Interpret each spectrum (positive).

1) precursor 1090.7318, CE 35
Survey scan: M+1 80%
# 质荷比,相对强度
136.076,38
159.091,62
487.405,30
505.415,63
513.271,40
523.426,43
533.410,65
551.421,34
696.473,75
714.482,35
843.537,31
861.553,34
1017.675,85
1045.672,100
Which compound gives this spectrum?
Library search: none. Formula: undetermined. Mass differences fit C2H7N to 1045.672. Small ions: 159.091 C10H11N2+, 136.076 C8H10NO+. Elutes at 5.0 min.

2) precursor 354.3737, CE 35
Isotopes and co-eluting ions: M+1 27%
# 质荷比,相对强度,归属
71.085,2,C5H11+
87.044,4,
88.075,4,C4H10NO+
89.066,2,
103.075,3,
146.952,2,
161.809,3,
239.110,2,
284.294,18,C18H38NO+ (loss of C5H10)
354.373,100,C23H48NO+ precursor
What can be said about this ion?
[M+H]+ of C23H47NO; probably amylamine-C18:0, CCCCCCCCCCCCCCCCCC(=O)NCCCCC or a near isomer. Estimated probability 0.71. Elutes at 5.0 min.
Chance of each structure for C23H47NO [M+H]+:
- N-(3-methylbutyl)octadecanamide, CCCCCCCCCCCCCCCCCC(=O)NCCC(C)C: 0.09
- amylamine-C18:0, CCCCCCCCCCCCCCCCCC(=O)NCCCCC: 0.05
- none of these: 0.86

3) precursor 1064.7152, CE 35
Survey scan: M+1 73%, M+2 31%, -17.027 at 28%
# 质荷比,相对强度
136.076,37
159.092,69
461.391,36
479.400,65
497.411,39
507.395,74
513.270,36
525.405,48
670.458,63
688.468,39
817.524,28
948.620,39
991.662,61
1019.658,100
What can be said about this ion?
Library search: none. Formula: undetermined. Mass differences fit C2H7N to 1019.658. Small ions: 159.092 C10H11N2+, 136.076 C8H10NO+. Elutes at 5.0 min.

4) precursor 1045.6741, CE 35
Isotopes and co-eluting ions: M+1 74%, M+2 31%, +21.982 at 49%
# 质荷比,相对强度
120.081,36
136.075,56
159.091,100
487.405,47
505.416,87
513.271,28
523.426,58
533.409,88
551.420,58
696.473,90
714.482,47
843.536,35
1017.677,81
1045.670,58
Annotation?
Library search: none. Formula: undetermined. Mass differences fit CO to 1017.677. Small ions: 159.091 C10H11N2+, 136.075 C8H10NO+, 120.081 C8H10N+. Elutes at 5.0 min.

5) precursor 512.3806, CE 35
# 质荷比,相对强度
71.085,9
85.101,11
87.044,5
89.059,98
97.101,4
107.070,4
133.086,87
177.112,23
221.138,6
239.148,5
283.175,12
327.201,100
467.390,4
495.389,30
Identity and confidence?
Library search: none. Tentative formulas, best first: C25H54NO9+, score 0.23. Small ions: 89.059 C4H9O2+, 85.101 C6H13+, 71.085 C5H11+. Elutes at 5.0 min.

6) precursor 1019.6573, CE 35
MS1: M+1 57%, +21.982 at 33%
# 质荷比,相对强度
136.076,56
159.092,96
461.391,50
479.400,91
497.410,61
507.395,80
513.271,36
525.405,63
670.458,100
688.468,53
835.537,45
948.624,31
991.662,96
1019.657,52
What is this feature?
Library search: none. Formula: undetermined. Mass differences fit CO to 991.662. Small ions: 159.092 C10H11N2+, 136.076 C8H10NO+. Elutes at 5.0 min.

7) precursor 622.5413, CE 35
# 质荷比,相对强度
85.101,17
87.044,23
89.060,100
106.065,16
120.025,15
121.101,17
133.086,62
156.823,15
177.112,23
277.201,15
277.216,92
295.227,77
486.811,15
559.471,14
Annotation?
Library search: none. Formula: undetermined. Small ions: 121.101 C9H13+, 106.065 C7H8N+, 89.060 C4H9O2+, 87.044 C4H7O2+, 85.101 C6H13+. The spectrum may be mixed. Elutes at 5.0 min.

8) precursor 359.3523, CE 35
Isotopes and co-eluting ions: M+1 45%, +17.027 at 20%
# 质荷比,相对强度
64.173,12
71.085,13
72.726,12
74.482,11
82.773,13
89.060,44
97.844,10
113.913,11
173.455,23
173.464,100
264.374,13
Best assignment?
Tentative composition C22H47O3+. Some main peaks are unassigned, so the spectrum may be mixed. Elutes at 5.0 min.

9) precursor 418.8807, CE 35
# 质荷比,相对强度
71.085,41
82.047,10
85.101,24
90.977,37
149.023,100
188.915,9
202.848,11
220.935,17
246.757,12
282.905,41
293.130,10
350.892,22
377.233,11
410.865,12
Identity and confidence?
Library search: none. Formula: undetermined. Small ions: 85.101 C6H13+, 71.085 C5H11+. The spectrum may be mixed. Elutes at 5.1 min.

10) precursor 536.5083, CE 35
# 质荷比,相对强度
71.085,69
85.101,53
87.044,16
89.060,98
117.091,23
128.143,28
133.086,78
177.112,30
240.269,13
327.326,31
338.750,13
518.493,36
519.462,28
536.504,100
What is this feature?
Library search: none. Formula: undetermined. Small ions: 128.143 C8H18N+, 117.091 C6H13O2+, 89.060 C4H9O2+, 87.044 C4H7O2+, 85.101 C6H13+, 71.085 C5H11+. Elutes at 5.1 min.

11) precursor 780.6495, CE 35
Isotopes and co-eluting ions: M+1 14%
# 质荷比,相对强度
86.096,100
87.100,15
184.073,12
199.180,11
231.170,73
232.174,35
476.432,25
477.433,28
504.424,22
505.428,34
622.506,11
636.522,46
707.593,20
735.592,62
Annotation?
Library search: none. Formula: undetermined. Mass differences fit C2H7N to 735.592. Small ions: 86.096 C5H12N+. Elutes at 5.1 min.

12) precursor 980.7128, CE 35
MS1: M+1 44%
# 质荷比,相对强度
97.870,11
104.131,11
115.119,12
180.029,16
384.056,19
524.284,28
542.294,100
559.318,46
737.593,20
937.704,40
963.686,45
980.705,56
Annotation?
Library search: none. Formula: undetermined. Mass differences fit NH3 to 963.686, HNCO to 937.704. Elutes at 5.1 min.

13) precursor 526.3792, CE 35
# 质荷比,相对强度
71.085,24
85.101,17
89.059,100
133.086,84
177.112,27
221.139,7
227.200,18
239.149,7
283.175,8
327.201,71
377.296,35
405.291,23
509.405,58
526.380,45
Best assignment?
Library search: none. Formula: undetermined. Small ions: 89.059 C4H9O2+, 85.101 C6H13+, 71.085 C5H11+. The spectrum may be mixed. Elutes at 5.1 min.

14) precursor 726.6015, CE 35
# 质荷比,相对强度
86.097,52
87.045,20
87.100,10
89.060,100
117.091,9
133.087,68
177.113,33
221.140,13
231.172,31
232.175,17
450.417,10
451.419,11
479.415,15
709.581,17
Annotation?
Tentative composition C40H78N5O6+. The selected precursor is its M+2 isotope peak. Estimated probability 0.73. The spectrum may be mixed. Elutes at 5.1 min.

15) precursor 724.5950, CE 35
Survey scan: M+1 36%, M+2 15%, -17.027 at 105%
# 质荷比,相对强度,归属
86.097,100,C5H12N+
199.182,8,
227.177,9,
231.172,70,C14H21N3+•
344.258,9,C22H34NO2+
364.324,7,
449.415,38,
477.410,40,
494.437,6,
495.420,11,
594.489,12,
608.505,30,
679.579,17,
707.574,24,
Best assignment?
Likely formula C40H74N4O6 ([M+NH4]+, ion C40H78N5O6+). Estimated probability 0.79. Elutes at 5.1 min.
Chance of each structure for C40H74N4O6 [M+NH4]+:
- CC(C)CCCCCCCCCCCC1CC(=O)NC(CC(C)C)C(=O)NC(CC(C)C)C(=O)NC(CC(C)C)C(=O)NC(C(C)C)C(=O)O1 (in silico): 0.07
- CCCCCCCCCCCCCCC1CC(=O)NC(CC(C)C)C(=O)NC(CC(C)C)C(=O)NC(CC(C)C)C(=O)NC(C(C)C)C(=O)O1 (in silico): 0.03
- none of these: 0.90

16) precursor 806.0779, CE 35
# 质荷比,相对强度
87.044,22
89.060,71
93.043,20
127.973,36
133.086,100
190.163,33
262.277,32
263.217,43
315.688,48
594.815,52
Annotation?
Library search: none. Formula: undetermined. Small ions: 89.060 C4H9O2+, 87.044 C4H7O2+. Elutes at 5.1 min.

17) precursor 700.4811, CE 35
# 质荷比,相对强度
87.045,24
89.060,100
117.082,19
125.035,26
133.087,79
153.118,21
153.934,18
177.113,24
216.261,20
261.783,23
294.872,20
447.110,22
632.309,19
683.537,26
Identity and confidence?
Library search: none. Formula: undetermined. Small ions: 89.060 C4H9O2+, 87.045 C4H7O2+. The spectrum may be mixed. Elutes at 5.1 min.

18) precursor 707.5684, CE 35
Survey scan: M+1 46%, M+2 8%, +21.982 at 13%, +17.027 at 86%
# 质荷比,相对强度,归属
86.097,100,C5H12N+
185.166,7,
199.182,7,
227.177,10,
231.172,46,C14H21N3+•
320.333,5,
336.328,5,
364.324,7,
449.414,32,
477.409,44,
495.421,8,
594.487,11,C39H64NO3+
608.506,10,
679.578,7,
What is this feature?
Tentative composition C40H75N4O6+. This ion alone may not settle the call. Estimated probability 0.77. Elutes at 5.1 min.

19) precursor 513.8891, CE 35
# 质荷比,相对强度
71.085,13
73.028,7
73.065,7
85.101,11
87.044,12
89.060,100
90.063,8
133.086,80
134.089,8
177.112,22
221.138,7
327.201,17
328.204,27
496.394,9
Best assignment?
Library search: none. Formula: undetermined. Small ions: 89.060 C4H9O2+, 87.044 C4H7O2+, 85.101 C6H13+, 73.065 C4H9O+, 73.028 C3H5O2+, 71.085 C5H11+. The spectrum may be mixed. Elutes at 5.1 min.

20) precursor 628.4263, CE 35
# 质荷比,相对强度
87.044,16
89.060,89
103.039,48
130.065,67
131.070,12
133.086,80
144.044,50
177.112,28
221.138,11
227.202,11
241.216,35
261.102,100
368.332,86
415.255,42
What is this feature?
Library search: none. Formula: undetermined. Small ions: 130.065 C9H8N+, 103.039 C4H7O3+, 89.060 C4H9O2+, 87.044 C4H7O2+. The spectrum may be mixed. Elutes at 5.1 min.

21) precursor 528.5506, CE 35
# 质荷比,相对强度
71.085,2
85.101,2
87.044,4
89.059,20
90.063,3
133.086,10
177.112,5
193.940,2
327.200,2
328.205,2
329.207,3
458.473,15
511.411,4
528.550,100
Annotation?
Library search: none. Formula: undetermined. Small ions: 89.059 C4H9O2+, 87.044 C4H7O2+, 85.101 C6H13+, 71.085 C5H11+. The spectrum may be mixed. Elutes at 5.1 min.

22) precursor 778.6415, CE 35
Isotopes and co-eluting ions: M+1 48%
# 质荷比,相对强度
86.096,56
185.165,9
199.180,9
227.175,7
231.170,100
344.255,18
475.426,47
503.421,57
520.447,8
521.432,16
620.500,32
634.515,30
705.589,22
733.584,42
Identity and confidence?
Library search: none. Formula: undetermined. Mass differences fit C2H7N to 733.584. Small ions: 86.096 C5H12N+. Elutes at 5.2 min.

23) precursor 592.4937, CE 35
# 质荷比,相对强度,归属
87.044,15,C4H7O2+
89.059,45,
95.085,7,C7H11+
109.101,7,C8H13+
133.086,28,
139.111,13,C9H15O+
155.106,8,C9H15O2+
173.117,6,C9H17O3+
177.112,10,
275.200,5,C18H27O2+
293.211,29,C18H29O3+
311.221,17,C18H31O4+
574.482,17,C36H64NO4+ (loss of H2O)
592.494,100,C36H66NO5+ precursor
Identity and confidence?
Tentative composition C36H66NO5+. The call may need more than this one scan. Estimated probability 0.66. The spectrum may be mixed. Elutes at 5.2 min.

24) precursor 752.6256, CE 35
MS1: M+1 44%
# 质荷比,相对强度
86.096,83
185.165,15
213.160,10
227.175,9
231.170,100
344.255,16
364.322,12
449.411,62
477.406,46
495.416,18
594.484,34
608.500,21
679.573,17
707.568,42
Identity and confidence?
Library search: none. Formula: undetermined. Mass differences fit C2H7N to 707.568. Small ions: 86.096 C5H12N+. Elutes at 5.2 min.

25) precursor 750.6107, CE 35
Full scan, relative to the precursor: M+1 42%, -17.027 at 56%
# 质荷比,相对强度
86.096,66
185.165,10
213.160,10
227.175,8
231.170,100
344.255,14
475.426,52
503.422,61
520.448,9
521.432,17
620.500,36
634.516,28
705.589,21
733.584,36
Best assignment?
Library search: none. Tentative formulas, best first: C45H81N3NaO4+, score 0.10. Mass differences fit NH3 to 733.584, CH3NO to 705.589. Small ions: 86.096 C5H12N+. Elutes at 5.2 min.

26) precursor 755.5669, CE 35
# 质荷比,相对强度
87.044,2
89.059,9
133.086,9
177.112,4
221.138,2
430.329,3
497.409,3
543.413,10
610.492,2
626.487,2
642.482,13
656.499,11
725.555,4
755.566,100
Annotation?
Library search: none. Formula: undetermined. Small ions: 89.059 C4H9O2+, 87.044 C4H7O2+. The spectrum may be mixed. Elutes at 5.2 min.

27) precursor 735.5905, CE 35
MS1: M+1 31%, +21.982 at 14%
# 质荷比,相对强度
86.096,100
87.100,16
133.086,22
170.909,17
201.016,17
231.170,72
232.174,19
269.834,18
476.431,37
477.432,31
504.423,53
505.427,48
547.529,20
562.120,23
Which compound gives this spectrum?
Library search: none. Formula: undetermined. Small ions: 86.096 C5H12N+. Elutes at 5.2 min.

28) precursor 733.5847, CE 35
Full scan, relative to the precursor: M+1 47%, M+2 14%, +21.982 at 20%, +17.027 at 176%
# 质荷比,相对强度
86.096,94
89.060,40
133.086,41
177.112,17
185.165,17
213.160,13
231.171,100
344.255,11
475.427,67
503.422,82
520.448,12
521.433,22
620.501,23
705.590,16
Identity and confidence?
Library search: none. Formula: undetermined. Mass differences fit CO to 705.590. Small ions: 89.060 C4H9O2+, 86.096 C5H12N+. Elutes at 5.2 min.

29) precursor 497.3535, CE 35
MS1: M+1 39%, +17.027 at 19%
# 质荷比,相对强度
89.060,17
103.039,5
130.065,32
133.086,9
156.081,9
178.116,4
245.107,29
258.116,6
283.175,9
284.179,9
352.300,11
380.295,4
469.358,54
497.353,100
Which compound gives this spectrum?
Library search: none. Formula: undetermined. Mass differences fit CO to 469.358. Small ions: 156.081 C11H10N+, 130.065 C9H8N+, 103.039 C4H7O3+, 89.060 C4H9O2+. Elutes at 5.2 min.

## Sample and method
Organism or sample type: Homo sapiens
MS platform: Obitrap ID-X Tribrid
Study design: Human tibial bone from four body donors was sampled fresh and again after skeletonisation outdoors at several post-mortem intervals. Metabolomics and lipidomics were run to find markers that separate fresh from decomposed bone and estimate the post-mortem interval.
Time: 834 days post-mortem
Method: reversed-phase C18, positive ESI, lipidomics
Material: tibial bone
Clinical group: deceased body donor
Decomposition stage: Skeletonised
Data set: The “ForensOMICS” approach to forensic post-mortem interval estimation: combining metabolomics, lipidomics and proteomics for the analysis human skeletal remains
